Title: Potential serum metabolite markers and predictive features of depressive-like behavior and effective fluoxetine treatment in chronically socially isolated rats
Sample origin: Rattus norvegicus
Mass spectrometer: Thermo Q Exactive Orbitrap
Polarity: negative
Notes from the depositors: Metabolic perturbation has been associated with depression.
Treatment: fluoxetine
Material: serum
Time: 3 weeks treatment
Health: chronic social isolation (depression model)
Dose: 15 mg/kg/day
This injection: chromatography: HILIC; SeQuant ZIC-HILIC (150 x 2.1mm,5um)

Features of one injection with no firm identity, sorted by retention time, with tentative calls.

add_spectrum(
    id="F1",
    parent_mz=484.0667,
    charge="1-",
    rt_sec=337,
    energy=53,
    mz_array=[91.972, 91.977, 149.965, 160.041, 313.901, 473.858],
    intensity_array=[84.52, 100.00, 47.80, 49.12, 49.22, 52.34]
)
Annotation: Likely inorganic or metal-containing ion.

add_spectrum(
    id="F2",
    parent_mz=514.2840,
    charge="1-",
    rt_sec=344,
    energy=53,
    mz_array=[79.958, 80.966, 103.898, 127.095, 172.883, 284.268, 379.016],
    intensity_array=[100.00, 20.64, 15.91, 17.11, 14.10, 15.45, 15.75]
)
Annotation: [M-H]- of C26H45NO7S; a weak lead is Taurocholic acid, CC(CCC(=O)NCCS(=O)(=O)O)C1CCC2C3C(O)CC4CC(O)CCC4(C)C3CC(O)C12C or something close to it. Class: Steroids and steroid derivatives. A better scan would help confirm this.
Peak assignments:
80.966: HO3S-
Possible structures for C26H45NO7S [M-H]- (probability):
Taurocholic acid, CC(CCC(=O)NCCS(=O)(=O)O)C1CCC2C3C(O)CC4CC(O)CCC4(C)C3CC(O)C12C 0.28
CC(CCC(=O)C(CN)S(=O)(=O)O)C1CCC2C3C(O)CC4CC(O)CCC4(C)C3CC(O)C12C 0.06
CC(CCC(=O)NCCS(=O)(=O)O)C1CCC2C3(O)CCC4CC(O)CCC4(C)C3CC(O)C12C 0.05
taurohyocholic acid, CC(CCC(=O)NCCS(=O)(=O)O)C1CCC2C3C(O)C(O)C4CC(O)CCC4(C)C3CCC12C 0.04
CC(CCC(=O)NCCS(=O)(=O)O)C1CCC2C3C(O)CC4CC(O)CCC4(C)C3C(O)CC12C 0.03
not listed 0.54

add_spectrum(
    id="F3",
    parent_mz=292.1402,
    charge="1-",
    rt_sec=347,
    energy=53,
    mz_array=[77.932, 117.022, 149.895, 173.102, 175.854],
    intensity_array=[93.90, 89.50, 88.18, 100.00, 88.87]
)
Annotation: Best ion formula, uncertain: C12H22NO7-. A better scan would help confirm this. Some main peaks are unassigned, so the spectrum may be mixed.

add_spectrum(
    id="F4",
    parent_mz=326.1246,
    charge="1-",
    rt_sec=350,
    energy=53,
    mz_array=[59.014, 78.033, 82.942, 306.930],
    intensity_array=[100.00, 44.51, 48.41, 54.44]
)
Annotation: Best ion formula, uncertain: C15H20NO7-. A better scan would help confirm this.
Peak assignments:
59.014: C2H3O2-

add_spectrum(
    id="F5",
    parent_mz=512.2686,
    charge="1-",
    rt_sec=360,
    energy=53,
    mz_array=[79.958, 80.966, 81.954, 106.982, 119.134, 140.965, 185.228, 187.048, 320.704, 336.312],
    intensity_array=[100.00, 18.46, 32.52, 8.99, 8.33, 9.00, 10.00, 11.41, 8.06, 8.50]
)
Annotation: Ion C26H42NO7S-, likely [M-H]- of C26H43NO7S; structure open. Class: Steroids and steroid derivatives.
Peak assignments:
80.966: HO3S-
106.982: C2H3O3S-
185.228: C13H29-
Possible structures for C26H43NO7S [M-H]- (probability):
CC(C=CC(=O)NCCS(=O)(=O)O)C1CCC2C3C(O)C(O)C4CC(O)CCC4(C)C3CCC12C 0.15
CC(CCC(=O)NCCS(=O)(=O)O)C1CCC2C3C(O)C=C4CC(O)CCC4(C)C3CC(O)C12C (in silico) 0.03
not listed 0.82

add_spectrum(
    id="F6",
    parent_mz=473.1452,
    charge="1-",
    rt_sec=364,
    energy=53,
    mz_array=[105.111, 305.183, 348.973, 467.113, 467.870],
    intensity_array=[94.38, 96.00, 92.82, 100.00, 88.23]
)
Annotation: Best ion formula, uncertain: C24H25O10-. A better scan would help confirm this. Some main peaks are unassigned, so the spectrum may be mixed.

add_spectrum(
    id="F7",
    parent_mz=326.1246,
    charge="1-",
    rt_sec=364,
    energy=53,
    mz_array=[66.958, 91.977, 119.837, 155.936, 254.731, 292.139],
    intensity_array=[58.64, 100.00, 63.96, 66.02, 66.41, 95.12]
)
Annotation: Best ion formula, uncertain: C15H20NO7-. A better scan would help confirm this. Some main peaks are unassigned, so the spectrum may be mixed.

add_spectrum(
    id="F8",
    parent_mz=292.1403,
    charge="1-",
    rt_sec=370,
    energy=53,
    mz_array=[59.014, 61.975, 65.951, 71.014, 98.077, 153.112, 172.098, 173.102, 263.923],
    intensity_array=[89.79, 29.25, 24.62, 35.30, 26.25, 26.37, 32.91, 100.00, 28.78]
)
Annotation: Unassigned.

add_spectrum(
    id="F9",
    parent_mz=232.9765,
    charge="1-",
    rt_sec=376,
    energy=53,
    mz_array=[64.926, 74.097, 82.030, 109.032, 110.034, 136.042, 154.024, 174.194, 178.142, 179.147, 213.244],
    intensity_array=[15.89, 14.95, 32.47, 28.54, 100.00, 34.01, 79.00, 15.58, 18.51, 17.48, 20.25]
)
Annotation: Ion formula C7H5O7S-; adduct and structure open. A better scan would help confirm this. Some main peaks are unassigned, so the spectrum may be mixed.

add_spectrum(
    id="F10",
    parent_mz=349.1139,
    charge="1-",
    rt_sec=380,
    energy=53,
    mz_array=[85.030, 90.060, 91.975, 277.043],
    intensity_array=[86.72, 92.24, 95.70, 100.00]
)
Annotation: Best ion formula, uncertain: C14H21O10-. A better scan would help confirm this. Some main peaks are unassigned, so the spectrum may be mixed.

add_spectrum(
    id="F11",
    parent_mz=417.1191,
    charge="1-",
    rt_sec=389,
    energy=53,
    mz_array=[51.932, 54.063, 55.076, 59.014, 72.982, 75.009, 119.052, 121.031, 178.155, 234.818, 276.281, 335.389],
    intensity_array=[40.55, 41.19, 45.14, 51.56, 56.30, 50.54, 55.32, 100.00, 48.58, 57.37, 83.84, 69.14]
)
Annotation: Ion formula C21H21O9-; adduct and structure open. A better scan would help confirm this. Some main peaks are unassigned, so the spectrum may be mixed.

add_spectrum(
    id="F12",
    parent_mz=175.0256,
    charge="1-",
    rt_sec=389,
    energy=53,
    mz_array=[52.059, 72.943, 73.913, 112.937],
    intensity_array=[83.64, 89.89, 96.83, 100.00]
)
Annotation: Likely inorganic or metal-containing ion.

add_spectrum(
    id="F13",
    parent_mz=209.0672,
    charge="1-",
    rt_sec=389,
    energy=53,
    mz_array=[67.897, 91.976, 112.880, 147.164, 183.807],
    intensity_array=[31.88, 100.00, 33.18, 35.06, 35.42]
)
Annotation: Best ion formula, uncertain: C7H13O7-. This ion alone may not settle the call. Some main peaks are unassigned, so the spectrum may be mixed.

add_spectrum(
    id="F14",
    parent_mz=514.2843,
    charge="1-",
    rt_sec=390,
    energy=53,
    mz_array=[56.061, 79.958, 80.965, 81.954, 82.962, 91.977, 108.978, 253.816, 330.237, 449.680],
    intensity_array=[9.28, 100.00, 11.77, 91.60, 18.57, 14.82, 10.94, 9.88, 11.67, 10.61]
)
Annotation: [M-H]- of C26H45NO7S; probably Taurocholic acid, CC(CCC(=O)NCCS(=O)(=O)O)C1CCC2C3C(O)CC4CC(O)CCC4(C)C3CC(O)C12C or a near isomer. Some main peaks are unassigned, so the spectrum may be mixed.

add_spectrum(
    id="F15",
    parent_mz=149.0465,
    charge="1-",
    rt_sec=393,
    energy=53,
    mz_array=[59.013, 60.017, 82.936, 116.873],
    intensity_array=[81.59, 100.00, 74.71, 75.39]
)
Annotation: Best ion formula, uncertain: C6H5N4O-. Some main peaks are unassigned, so the spectrum may be mixed.

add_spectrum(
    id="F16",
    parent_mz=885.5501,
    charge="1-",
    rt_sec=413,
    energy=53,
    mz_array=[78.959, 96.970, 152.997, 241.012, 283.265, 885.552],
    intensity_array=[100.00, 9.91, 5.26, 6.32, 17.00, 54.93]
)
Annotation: Likely the lipid PI 38:4 (C47H83O13P, [M-H]-).
Peak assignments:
78.959: O3P-
96.970: H2O4P-
241.012: C6H10O8P-
283.265: C18H35O2-
885.552: C47H82O13P- precursor

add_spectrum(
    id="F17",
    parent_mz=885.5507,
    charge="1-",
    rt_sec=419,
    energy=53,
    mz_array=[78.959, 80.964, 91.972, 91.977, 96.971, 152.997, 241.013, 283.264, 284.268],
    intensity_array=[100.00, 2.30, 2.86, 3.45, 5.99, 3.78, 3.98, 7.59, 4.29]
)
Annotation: Likely the lipid PI 38:4 (C47H83O13P, [M-H]-).
Peak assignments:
78.959: O3P-
96.971: H2O4P-
283.264: C18H35O2-

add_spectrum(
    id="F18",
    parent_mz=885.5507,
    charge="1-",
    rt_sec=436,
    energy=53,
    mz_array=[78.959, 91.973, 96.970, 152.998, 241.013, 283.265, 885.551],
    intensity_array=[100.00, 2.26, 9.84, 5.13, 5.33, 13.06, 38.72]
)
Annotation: Likely the lipid PI 38:4 (C47H83O13P, [M-H]-).
Peak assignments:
78.959: O3P-
96.970: H2O4P-
241.013: C6H10O8P-
283.265: C18H35O2-
885.551: C47H82O13P- precursor

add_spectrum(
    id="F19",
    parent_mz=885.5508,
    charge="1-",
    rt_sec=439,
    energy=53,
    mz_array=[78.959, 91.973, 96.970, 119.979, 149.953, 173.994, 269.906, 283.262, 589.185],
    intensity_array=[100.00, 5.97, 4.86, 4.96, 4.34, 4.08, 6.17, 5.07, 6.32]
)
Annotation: Likely the lipid PI 38:4 (C47H83O13P, [M-H]-).
Peak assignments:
78.959: O3P-
96.970: H2O4P-

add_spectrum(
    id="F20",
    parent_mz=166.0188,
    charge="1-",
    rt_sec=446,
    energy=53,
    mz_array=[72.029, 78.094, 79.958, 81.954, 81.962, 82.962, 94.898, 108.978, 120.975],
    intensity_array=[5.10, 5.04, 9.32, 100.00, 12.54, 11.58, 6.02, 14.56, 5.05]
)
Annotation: Likely inorganic or metal-containing ion.

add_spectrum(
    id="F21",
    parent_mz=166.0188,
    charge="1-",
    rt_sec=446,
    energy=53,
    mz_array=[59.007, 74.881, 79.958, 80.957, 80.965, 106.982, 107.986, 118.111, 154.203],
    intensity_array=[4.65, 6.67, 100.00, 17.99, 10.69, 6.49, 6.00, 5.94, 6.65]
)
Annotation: Likely inorganic or metal-containing ion.

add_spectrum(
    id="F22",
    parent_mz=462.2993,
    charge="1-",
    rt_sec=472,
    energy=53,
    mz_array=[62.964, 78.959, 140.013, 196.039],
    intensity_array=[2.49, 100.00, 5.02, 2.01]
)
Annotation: Likely the lipid LPE O-18:2 (C23H46NO6P, [M-H]-).
Peak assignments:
78.959: O3P-
140.013: C2H7NO4P-

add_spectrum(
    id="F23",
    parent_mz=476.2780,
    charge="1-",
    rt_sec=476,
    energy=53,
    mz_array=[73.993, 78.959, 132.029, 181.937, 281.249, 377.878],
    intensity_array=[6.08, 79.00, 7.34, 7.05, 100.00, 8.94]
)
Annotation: Likely the lipid LPE 18:2 (C23H44NO7P, [M-H]-). A better scan would help confirm this.
Peak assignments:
78.959: O3P-
281.249: C18H33O2-

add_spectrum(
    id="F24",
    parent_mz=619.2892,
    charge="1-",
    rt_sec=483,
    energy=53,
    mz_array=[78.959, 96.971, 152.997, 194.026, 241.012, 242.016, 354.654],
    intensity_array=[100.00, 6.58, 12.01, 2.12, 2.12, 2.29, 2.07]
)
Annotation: Tentatively the lipid LPI 20:4 (C29H49O12P, [M-H]-).
Peak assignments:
78.959: O3P-
96.971: H2O4P-
152.997: C3H6O5P-

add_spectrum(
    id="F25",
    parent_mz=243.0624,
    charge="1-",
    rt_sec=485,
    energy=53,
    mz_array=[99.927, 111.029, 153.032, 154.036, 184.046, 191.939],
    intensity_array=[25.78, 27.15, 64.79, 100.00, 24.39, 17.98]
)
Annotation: [M-H]- of C9H12N2O6, probably Pseudouridine, O=c1[nH]cc(C2OC(CO)C(O)C2O)c(=O)[nH]1. A better scan would help confirm this.
Peak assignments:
111.029: C2H7O5-
153.032: C6H5N2O3-
154.036: C3H8NO6-
Possible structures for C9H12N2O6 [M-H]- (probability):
Pseudouridine, O=c1[nH]cc(C2OC(CO)C(O)C2O)c(=O)[nH]1 0.86
not listed 0.14

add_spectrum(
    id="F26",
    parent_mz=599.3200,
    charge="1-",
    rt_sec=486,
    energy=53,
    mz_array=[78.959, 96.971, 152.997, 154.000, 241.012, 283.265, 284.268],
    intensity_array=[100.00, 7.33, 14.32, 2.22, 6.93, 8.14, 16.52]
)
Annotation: Tentatively the lipid LPI 18:0 (C27H53O12P, [M-H]-).
Peak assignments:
78.959: O3P-
96.971: H2O4P-
152.997: C3H6O5P-
241.012: C6H10O8P-
283.265: C18H35O2-

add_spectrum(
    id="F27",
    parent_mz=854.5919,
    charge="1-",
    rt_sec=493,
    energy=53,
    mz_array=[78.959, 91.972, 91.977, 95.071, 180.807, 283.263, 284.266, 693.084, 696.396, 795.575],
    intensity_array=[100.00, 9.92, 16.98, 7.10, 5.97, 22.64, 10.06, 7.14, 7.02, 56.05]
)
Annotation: Best ion formula, uncertain: C47H85NO10P-. A better scan would help confirm this.

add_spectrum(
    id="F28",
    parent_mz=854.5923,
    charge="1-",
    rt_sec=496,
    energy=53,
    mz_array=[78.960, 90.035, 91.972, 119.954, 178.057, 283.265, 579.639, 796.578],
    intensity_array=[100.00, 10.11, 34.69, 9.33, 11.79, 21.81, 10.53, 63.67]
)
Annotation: Ion C47H85NO10P-, likely [M+HCOO]- of C46H84NO8P; structure open. A better scan would help confirm this.
Peak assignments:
78.960: O3P-
90.035: C6H4N-
283.265: C18H35O2-

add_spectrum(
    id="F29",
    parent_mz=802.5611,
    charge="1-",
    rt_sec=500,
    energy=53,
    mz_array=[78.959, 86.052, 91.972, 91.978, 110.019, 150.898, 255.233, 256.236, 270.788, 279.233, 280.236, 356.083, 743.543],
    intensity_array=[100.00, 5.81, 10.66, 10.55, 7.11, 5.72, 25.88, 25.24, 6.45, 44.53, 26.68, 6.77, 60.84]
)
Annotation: Ion C43H81NO10P-, likely [M+HCOO]- of C42H80NO8P; structure open. Class: Glycerophospholipids. A better scan would help confirm this.
Peak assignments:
78.959: O3P-
255.233: C16H31O2-
279.233: C18H31O2-
